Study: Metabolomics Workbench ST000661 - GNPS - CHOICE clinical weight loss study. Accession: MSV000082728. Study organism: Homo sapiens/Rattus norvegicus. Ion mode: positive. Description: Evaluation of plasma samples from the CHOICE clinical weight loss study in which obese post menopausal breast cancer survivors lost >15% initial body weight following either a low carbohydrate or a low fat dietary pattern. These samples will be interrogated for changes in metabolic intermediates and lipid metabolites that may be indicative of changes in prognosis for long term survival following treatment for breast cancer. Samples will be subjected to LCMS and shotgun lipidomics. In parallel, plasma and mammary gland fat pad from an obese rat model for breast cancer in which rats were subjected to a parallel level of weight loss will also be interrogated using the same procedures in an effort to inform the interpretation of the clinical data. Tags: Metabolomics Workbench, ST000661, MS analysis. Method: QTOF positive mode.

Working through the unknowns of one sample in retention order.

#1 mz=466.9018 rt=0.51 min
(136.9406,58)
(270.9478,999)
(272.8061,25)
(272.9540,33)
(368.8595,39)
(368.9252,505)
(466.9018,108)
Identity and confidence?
Likely inorganic or metal-containing ion.

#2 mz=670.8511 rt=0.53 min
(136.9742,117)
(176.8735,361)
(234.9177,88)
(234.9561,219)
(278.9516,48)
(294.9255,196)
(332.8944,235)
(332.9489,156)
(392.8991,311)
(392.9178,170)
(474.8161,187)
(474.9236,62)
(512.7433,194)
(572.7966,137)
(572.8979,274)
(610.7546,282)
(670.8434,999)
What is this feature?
Likely inorganic or metal-containing ion.

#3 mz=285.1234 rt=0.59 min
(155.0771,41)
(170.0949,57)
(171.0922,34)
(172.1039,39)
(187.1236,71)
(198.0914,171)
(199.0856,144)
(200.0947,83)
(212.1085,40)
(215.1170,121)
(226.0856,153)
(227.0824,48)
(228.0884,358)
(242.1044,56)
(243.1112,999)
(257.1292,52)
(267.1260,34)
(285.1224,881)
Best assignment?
C16H17N2O3+; most likely C16H16N2O3 as [M+H]+. No structure assigned.
